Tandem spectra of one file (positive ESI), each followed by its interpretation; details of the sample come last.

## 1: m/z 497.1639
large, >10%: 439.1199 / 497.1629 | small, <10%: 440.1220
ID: Ion C21H30NaO12+, likely [M+Na]+ of C21H30O12; structure open. RT = 0.8 min

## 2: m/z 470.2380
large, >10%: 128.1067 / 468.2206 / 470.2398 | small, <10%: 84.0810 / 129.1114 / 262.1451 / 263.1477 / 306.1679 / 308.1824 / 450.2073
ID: Candidate ion formulas, none certain: C23H36NO9+, score 0.60. Assuming C23H36NO9+: fragment formulas: 306.1679 C17H24NO4+, 262.1451 C15H20NO3+. RT = 1.4 min

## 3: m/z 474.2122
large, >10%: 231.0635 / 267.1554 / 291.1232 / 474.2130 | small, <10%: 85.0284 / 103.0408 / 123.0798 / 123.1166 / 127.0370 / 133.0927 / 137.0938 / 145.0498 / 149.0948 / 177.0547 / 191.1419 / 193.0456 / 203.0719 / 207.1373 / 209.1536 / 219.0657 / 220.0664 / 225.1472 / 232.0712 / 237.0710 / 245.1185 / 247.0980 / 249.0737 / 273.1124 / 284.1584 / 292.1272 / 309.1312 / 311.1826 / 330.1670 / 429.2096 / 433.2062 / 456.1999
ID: Ion formula probably C25H32NO8+. RT = 3.6 min.
Fragment ions: 474.2130 = C25H32NO8+ (precursor) | 456.1999 = C25H30NO7+ loss of H2O | 311.1826 = C17H27O5+ | 309.1312 = C16H21O6+ | 291.1232 = C16H19O5+ | 273.1124 = C16H17O4+ | 249.0737 = C13H13O5+ | 247.0980 = C14H15O4+ | 245.1185 = C15H17O3+ | 231.0635 = C13H11O4+ | 225.1472 = C13H21O3+ | 219.0657 = C12H11O4+ | 209.1536 = C13H21O2+ | 207.1373 = C13H19O2+ | 191.1419 = C13H19O+ | 177.0547 = C10H9O3+ | 149.0948 = C10H13O+ | 145.0498 = C6H9O4+ | 123.1166 = C9H15+ | 123.0798 = C8H11O+ | 85.0284 = C4H5O2+

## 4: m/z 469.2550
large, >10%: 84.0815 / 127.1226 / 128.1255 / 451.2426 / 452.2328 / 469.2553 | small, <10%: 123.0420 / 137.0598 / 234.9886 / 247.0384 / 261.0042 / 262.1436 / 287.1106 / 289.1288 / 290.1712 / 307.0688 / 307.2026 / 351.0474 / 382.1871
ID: Neutral losses: H2O to 451.2426. Candidate ion formulas, none certain: C23H37N2O8+, score 0.75. Assuming C23H37N2O8+: peaks explained: 451.2426 C23H35N2O7+, 382.1871 C19H28NO7+, 289.1288 C13H21O7+, 262.1436 C15H20NO3+, 127.1226 C7H15N2+, 84.0815 C5H10N+. RT = 0.4 min

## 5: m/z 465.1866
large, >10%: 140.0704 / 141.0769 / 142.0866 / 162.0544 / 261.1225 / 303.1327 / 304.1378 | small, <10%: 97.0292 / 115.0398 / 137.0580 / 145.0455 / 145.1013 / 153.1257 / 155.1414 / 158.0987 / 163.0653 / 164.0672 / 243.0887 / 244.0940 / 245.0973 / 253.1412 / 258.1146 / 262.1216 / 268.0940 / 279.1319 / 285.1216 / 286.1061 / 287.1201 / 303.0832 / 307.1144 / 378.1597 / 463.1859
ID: Neutral losses: C6H10O5 to 303.1327. By mass alone: 145.1013 C11H13+. Candidate ion formulas, none certain: C22H29N2O9+, score 0.12. RT = 3.4 min

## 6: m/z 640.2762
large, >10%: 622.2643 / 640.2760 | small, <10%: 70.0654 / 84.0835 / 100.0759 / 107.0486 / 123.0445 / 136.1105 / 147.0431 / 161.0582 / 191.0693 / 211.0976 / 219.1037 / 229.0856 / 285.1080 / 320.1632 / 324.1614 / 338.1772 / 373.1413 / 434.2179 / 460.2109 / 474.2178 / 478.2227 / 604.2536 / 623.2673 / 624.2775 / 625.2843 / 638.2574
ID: Neutral losses: H2O to 622.2643, 2 H2O to 604.2536, C6H12O6 to 460.2109. Candidate ion formulas, none certain: C34H42NO11+, score 0.70. If right, neutral C34H41NO11, [M+H]+. Assuming C34H42NO11+: assigned ions: 622.2643 C34H40NO10+, 604.2536 C34H38NO9+, 478.2227 C28H32NO6+, 460.2109 C28H30NO5+, 434.2179 C23H32NO7+, 373.1413 C24H21O4+, 338.1772 C21H24NO3+, 324.1614 C20H22NO3+, 320.1632 C21H22NO2+, 229.0856 C14H13O3+, 211.0976 C11H15O4+, 191.0693 C11H11O3+, 161.0582 C10H9O2+, 147.0431 C9H7O2+, 136.1105 C9H14N+, 123.0445 C7H7O2+, 107.0486 C7H7O+, 100.0759 C5H10NO+, 70.0654 C4H8N+. RT = 3.9 min

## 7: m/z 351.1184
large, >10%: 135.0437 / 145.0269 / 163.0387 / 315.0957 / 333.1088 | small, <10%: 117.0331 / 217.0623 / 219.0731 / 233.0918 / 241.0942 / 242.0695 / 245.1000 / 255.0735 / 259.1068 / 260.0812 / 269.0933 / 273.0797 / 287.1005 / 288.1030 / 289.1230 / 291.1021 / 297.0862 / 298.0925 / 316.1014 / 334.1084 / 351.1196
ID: Neutral losses: H2O to 333.1088, 2 H2O to 315.0957. Candidate ion formulas, none certain: C16H19N2O7+, score 0.89. If right, neutral C16H18N2O7, [M+H]+. Assuming C16H19N2O7+: assigned ions: 333.1088 C16H17N2O6+, 315.0957 C16H15N2O5+, 297.0862 C16H13N2O4+, 287.1005 C15H15N2O4+, 269.0933 C15H13N2O3+, 163.0387 C9H7O3+, 145.0269 C9H5O2+, 135.0437 C8H7O2+, 117.0331 C8H5O+. RT = 2.3 min

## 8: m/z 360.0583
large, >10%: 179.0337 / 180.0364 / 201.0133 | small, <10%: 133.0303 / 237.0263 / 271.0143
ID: No annotation. RT = 2.7 min

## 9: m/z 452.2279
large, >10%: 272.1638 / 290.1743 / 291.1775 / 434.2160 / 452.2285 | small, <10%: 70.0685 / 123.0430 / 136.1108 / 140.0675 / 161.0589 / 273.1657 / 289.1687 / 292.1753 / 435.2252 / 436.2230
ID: Ion C23H34NO8+, likely [M+H]+ of C23H33NO8; structure open. RT = 1.8 min.
Fragment ions: 452.2285 = C23H34NO8+ (precursor) | 434.2160 = C23H32NO7+ loss of H2O | 290.1743 = C17H24NO3+ | 272.1638 = C17H22NO2+ | 161.0589 = C10H9O2+ | 123.0430 = C7H7O2+

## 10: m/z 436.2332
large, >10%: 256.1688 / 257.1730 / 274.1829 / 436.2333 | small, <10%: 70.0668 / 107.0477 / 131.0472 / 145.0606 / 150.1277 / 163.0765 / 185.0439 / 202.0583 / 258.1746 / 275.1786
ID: Neutral losses: C6H12O6 to 256.1688. By mass alone: 150.1277 C10H16N+. RT = 3.0 min

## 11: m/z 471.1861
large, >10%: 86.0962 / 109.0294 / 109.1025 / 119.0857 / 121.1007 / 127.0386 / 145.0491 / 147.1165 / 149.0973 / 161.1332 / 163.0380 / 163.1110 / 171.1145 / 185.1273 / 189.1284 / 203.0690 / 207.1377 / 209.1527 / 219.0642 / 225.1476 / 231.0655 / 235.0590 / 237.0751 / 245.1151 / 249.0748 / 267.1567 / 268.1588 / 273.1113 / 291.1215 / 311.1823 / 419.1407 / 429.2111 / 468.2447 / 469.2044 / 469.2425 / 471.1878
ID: Neutral losses: C6H12O6 to 291.1215. By mass alone: 161.1332 C12H17+, 147.1165 C11H15+, 119.0857 C9H11+, 109.0294 C6H5O2+, 86.0962 C5H12N+. Possible markers: 86.0962 (leucine or isoleucine immonium). RT = 3.7 min

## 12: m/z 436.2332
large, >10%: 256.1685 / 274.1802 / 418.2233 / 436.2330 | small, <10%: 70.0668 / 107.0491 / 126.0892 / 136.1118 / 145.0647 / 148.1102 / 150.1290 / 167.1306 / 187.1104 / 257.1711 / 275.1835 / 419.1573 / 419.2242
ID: Ion C23H34NO7+, likely [M+H]+ of C23H33NO7; structure open. RT = 1.7 min.
Fragment ions: 436.2330 = C23H34NO7+ (precursor) | 418.2233 = C23H32NO6+ loss of H2O | 274.1802 = C17H24NO2+ | 256.1685 = C17H22NO+ | 107.0491 = C7H7O+

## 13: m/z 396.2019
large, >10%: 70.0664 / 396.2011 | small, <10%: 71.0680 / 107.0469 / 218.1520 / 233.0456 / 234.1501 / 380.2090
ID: By mass alone: 70.0664 C4H8N+. Possible markers: 70.0664 (proline immonium). RT = 0.8 min

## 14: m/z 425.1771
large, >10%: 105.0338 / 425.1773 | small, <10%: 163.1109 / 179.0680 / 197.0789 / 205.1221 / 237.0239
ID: Candidate ion formulas, none certain: C19H30NaO9+, score 0.26. RT = 1.4 min

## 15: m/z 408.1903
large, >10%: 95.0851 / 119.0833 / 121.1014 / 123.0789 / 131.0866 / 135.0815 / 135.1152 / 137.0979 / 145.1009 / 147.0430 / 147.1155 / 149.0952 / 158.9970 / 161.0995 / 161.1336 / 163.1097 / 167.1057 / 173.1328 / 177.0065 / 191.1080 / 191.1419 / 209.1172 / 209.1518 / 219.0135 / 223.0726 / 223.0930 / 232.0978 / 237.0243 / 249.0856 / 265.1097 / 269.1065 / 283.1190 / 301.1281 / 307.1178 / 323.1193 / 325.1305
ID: By mass alone: 173.1328 C13H17+, 145.1009 C11H13+, 121.1014 C9H13+. Candidate ion formulas, none certain: C23H26N3O4+, score 0.15. RT = 3.2 min

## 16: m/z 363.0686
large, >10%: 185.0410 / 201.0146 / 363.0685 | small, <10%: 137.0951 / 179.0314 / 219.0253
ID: [M+Na]+ of C15H16O9; a weak lead is Daphnin, O=c1ccc2ccc(OC3OC(CO)C(O)C(O)C3O)c(O)c2o1 or something close to it. RT = 2.7 min.
Possible structures for C15H16O9 [M+Na]+ (probability): Daphnin, O=c1ccc2ccc(OC3OC(CO)C(O)C(O)C3O)c(O)c2o1, p=0.47 | Daphnetin-8-glucoside, O=c1ccc2ccc(O)c(OC3OC(CO)C(O)C(O)C3O)c2o1, p=0.09 | Esculin, O=c1ccc2cc(OC3OC(CO)C(O)C(O)C3O)c(O)cc2o1, p=0.07 | O=c1ccc2c(OC3OC(CO)C(O)C(O)C3O)ccc(O)c2o1, p=0.06 | Cichoriin, O=c1ccc2cc(O)c(OC3OC(CO)C(O)C(O)C3O)cc2o1, p=0.05 | not listed, p=0.26
Fragment ions: 363.0685 = C15H16NaO9+ (precursor) | 219.0253 = C9H8NaO5+ | 201.0146 = C9H6NaO4+ | 185.0410 = C6H10NaO5+ | 179.0314 = C7H8NaO4+ | 137.0951 = C9H13O+

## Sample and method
Source given for the study: food metagenome
MS platform: maXis
Study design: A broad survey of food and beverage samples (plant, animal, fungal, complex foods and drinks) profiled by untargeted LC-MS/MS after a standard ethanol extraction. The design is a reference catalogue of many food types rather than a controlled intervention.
Run details: food category: food_source_plant; setting: solid material, frozen; material: Cilantro_raw; method: C18 reverse phase UHPLC, ESI positive, Bruker maXis impact HD; extract: ethanol-water (19:1)
Data set: GFOP - Food - Beverage - Data set 1
Accession: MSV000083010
